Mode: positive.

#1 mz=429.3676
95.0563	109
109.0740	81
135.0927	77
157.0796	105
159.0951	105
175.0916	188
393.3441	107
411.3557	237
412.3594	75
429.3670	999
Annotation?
Precursor loses H2O to 411.3557. Retention time: 419 s.

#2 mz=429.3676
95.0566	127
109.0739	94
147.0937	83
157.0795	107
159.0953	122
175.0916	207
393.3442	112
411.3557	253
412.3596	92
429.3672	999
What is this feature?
Precursor loses H2O to 411.3557. Retention time: 421 s.

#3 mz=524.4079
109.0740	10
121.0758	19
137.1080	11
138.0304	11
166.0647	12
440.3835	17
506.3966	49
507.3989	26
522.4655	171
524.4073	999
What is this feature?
Tentative composition C27H59NO6P+. A better scan would help confirm this. Retention time: 421 s.

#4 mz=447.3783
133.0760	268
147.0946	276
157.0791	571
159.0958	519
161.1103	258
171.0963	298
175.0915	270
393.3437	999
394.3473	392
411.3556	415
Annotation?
Precursor loses 2 H2O to 411.3556. Fragments with one fitting formula: 133.0760 C8H9N2+. Retention time: 422 s.

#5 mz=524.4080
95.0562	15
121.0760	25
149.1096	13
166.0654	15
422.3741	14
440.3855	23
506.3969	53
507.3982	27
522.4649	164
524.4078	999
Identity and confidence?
Tentative composition C27H59NO6P+. A better scan would help confirm this. Retention time: 422 s.

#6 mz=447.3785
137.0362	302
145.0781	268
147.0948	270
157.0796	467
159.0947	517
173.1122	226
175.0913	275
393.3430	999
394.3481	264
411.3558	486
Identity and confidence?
Precursor loses 2 H2O to 411.3558. Retention time: 423 s.

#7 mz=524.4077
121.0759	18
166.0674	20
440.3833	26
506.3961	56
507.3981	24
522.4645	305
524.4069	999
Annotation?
Tentative composition C27H59NO6P+. A better scan would help confirm this. Retention time: 426 s.

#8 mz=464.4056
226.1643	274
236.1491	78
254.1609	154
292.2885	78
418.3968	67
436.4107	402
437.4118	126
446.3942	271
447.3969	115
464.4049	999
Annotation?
Precursor loses H2O to 446.3942, CO to 436.4107. Retention time: 431 s.

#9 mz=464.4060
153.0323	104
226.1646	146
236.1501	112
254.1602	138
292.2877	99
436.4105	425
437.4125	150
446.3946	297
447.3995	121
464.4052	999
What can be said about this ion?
Precursor loses H2O to 446.3946, CO to 436.4105. Retention time: 433 s.

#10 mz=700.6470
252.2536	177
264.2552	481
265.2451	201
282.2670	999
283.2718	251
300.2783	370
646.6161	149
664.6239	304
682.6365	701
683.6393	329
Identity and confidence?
Tentative composition C42H86NO6+. A better scan would help confirm this. Retention time: 441 s.

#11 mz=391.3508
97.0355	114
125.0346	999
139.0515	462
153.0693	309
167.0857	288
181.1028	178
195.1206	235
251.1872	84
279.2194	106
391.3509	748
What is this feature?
Fragments with one fitting formula: 167.0857 C13H11+, 125.0346 C5H5N2O2+. Retention time: 442 s.

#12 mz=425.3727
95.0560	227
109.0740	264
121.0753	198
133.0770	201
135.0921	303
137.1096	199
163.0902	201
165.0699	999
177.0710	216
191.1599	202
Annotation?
Fragments with one fitting formula: 135.0921 C8H11N2+. Retention time: 442 s.

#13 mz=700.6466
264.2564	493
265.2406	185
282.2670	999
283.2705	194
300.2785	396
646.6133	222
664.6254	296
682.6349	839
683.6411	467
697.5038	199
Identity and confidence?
Tentative composition C42H86NO6+. A better scan would help confirm this. Retention time: 443 s.

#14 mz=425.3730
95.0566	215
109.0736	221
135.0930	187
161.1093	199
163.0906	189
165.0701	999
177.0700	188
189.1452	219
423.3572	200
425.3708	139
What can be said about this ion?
Fragments with one fitting formula: 165.0701 C13H9+. Retention time: 444 s.

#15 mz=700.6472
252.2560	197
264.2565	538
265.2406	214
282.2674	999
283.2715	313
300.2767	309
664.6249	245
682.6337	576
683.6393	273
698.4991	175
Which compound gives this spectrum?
Tentative composition C42H86NO6+. A better scan would help confirm this. Much of the strong signal is not assigned to this ion. Retention time: 444 s.

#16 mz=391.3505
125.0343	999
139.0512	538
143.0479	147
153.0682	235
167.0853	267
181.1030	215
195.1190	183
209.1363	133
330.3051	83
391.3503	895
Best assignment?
Fragments with one fitting formula: 125.0343 C5H5N2O2+. Retention time: 446 s.

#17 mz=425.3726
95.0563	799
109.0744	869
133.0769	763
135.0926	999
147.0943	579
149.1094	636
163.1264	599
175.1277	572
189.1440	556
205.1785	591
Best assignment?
Unknown. Retention time: 451 s.

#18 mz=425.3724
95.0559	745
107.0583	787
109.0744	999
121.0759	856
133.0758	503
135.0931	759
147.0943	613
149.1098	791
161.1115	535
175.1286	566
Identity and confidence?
Fragments with one fitting formula: 133.0758 C8H9N2+, 121.0759 C7H9N2+. Retention time: 452 s.

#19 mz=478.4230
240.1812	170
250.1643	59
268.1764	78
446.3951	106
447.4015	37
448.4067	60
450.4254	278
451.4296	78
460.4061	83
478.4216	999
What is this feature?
Precursor loses CH4O to 446.3951. Retention time: 469 s.

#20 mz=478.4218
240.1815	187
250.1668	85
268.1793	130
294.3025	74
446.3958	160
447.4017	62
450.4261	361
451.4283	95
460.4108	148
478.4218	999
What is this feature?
Precursor loses H2O to 460.4108, CO to 450.4261, CH4O to 446.3958. Retention time: 472 s.

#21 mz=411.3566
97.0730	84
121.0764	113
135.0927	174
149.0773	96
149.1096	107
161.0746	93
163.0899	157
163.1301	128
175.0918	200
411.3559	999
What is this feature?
Fragments with one fitting formula: 121.0764 C7H9N2+. Retention time: 472 s.

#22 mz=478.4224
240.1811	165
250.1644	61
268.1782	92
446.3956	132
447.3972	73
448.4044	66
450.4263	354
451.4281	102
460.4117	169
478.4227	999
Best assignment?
Precursor loses H2O to 460.4117, CO to 450.4263, CH4O to 446.3956. Retention time: 475 s.

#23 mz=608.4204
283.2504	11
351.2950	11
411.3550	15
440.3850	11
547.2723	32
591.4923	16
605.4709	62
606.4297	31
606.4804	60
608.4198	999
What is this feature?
Tentative composition C36H60NNaO3P+. Another ion of the same compound would help confirm this. Retention time: 476 s.

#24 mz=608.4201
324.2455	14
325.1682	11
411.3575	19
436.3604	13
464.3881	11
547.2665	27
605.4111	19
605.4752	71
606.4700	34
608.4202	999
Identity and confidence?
Tentative composition C36H60NNaO3P+. Another ion of the same compound would help confirm this. Retention time: 477 s.

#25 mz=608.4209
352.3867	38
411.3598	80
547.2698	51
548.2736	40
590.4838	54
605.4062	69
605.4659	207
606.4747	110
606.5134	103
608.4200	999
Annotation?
Tentative composition C36H60NNaO3P+. Another ion of the same compound would help confirm this. Retention time: 478 s.

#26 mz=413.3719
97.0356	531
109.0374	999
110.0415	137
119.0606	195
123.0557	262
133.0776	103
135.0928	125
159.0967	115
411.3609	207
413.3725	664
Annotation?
Fragments with one fitting formula: 123.0557 C6H7N2O+, 119.0606 C7H7N2+. Retention time: 482 s.

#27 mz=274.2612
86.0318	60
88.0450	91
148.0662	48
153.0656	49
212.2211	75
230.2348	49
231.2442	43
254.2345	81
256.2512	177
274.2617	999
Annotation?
Precursor loses H2O to 256.2512. Retention time: 484 s.

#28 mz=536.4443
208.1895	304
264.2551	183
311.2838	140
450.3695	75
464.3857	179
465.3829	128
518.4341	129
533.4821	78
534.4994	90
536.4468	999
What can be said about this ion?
Unknown. Retention time: 487 s.

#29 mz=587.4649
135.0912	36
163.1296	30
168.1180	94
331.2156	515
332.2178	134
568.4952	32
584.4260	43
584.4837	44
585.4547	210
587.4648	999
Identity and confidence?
Fragments with one fitting formula: 135.0912 C8H11N2+. Retention time: 490 s.

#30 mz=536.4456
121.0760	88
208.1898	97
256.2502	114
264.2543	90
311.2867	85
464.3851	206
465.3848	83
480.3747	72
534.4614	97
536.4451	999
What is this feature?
Fragments with one fitting formula: 121.0760 C7H9N2+. Retention time: 490 s.

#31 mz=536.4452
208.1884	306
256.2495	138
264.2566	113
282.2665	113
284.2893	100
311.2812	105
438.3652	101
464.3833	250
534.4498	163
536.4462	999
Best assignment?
No annotation. Retention time: 492 s.

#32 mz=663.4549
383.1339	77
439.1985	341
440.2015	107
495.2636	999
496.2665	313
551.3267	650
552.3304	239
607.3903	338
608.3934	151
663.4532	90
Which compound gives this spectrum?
The ion is C42H64O4P+. Retention time: 501 s.

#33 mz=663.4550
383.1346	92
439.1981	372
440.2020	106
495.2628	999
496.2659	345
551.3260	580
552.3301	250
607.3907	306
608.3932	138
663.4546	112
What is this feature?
The ion is C42H64O4P+. A better scan would help confirm this. Retention time: 503 s.

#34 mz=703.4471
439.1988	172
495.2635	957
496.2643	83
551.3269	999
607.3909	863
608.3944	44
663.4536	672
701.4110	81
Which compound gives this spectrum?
Tentative composition C42H65NaO5P+. Retention time: 507 s.
Annotated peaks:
m/z 495.2635 C28H41NaO4P+
m/z 607.3909 C38H56O4P+ loss of C4H9NaO
m/z 663.4536 C42H64O4P+ loss of HNaO

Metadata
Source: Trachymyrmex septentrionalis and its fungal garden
Acquired on: impact HD
Sample: latitude and longitude as deposited: 39.87 N, 74.53 W; material: fungus garden; extract: dichloromethane:methanol 2:1
Data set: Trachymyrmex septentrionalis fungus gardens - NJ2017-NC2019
